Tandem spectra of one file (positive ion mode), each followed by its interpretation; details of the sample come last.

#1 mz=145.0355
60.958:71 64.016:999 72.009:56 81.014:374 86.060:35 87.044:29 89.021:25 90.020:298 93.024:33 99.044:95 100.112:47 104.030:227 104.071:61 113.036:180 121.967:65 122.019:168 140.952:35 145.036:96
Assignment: By mass alone: 99.044 C5H7O2+. No confident formula. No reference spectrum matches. RT 450 s.

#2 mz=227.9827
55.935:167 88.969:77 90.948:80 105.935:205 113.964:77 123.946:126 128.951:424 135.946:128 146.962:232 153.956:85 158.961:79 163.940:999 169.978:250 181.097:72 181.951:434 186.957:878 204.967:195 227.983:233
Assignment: Reads as inorganic or metal-containing ion. RT 452 s.

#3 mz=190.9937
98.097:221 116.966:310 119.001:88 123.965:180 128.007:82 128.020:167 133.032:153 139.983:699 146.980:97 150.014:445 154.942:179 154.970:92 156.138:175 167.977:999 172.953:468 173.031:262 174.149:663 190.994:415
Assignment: Reads as inorganic or metal-containing ion. RT 454 s.

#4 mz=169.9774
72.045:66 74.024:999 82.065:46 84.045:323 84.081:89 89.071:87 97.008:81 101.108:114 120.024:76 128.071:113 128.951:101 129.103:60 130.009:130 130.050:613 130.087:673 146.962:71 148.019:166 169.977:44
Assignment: By mass alone: 74.024 C2H4NO2+. No confident formula. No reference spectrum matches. RT 456 s.

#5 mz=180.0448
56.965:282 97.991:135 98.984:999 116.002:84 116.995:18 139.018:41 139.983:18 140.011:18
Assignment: Likely calcium adduct ion: CaC6H10N3O+. RT 460 s.

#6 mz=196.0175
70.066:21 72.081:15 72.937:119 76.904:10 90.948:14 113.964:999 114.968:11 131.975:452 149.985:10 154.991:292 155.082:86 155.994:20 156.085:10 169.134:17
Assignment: Reads as inorganic or metal-containing ion. RT 461 s.

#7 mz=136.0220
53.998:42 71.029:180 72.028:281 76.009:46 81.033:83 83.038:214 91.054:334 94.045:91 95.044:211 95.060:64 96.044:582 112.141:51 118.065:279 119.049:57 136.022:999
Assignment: Best ion formula, uncertain: C7H6NS+. This spectrum alone may not be enough to confirm it. Some main peaks are unassigned, so the spectrum may be mixed. RT 462 s.

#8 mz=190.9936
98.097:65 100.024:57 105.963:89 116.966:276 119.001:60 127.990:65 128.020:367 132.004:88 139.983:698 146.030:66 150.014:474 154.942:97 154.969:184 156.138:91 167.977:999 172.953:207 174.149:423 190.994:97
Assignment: Reads as inorganic or metal-containing ion. RT 479 s.

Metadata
Source: Staphylococcus aureus
Instrument: Q Exactive
Preparation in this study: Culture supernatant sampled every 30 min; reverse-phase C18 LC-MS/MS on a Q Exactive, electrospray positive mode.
Time: 60 min
Medium: RPMI + 10% LB
Method: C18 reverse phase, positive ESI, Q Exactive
Material: culture supernatant
Strain: USA300
Project: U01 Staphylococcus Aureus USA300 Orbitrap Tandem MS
Tags: RPMI, CA-MHB, Exometabolomics
